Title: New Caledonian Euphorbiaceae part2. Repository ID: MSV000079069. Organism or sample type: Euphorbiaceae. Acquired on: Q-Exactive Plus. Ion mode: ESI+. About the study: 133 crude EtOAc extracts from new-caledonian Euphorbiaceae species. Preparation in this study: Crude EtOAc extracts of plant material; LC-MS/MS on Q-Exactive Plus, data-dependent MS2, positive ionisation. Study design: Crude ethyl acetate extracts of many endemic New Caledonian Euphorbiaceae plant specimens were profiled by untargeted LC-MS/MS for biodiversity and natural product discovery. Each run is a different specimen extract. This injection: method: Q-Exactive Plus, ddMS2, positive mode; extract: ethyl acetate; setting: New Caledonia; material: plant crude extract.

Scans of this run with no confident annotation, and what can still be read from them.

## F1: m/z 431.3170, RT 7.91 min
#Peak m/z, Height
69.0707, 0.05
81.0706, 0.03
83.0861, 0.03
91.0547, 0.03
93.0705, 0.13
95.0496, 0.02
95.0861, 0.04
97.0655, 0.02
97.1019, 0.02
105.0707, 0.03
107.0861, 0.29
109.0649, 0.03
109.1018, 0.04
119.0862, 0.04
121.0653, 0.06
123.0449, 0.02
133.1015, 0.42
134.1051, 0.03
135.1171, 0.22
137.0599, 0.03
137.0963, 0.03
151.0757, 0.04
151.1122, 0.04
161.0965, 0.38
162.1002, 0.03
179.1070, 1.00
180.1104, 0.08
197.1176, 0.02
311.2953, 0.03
Small ions: 121.0653 C8H9O+, 107.0861 C8H11+, 93.0705 C7H9+. No formula scored well. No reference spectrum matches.

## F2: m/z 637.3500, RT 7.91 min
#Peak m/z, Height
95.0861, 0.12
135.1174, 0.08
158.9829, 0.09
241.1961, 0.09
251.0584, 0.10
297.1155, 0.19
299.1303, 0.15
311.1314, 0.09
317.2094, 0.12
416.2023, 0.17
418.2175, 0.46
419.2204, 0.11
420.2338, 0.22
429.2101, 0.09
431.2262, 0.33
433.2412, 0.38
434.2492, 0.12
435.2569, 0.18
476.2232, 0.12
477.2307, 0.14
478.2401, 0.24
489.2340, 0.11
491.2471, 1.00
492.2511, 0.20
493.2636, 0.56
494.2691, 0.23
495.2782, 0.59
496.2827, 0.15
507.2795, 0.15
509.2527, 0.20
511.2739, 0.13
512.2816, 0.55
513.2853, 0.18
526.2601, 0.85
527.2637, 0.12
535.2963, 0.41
Small ions: 95.0861 C7H11+. No formula scored well. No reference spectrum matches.

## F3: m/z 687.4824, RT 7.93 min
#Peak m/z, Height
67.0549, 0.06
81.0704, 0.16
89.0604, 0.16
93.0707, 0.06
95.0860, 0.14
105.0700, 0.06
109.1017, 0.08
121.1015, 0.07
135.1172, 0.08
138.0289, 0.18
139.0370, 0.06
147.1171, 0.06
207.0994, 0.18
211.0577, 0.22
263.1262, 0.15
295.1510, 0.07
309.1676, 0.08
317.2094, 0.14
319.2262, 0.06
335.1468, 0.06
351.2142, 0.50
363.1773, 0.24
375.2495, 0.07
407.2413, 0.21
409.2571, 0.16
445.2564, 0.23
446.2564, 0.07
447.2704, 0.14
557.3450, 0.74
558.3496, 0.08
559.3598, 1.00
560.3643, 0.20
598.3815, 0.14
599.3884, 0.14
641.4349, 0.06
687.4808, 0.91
Small ions: 147.1171 C11H15+, 109.1017 C8H13+, 105.0700 C8H9+, 95.0860 C7H11+, 89.0604 C4H9O2+, 81.0704 C6H9+. Possible markers: 89.0604 (polyethylene glycol unit). No formula scored well. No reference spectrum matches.
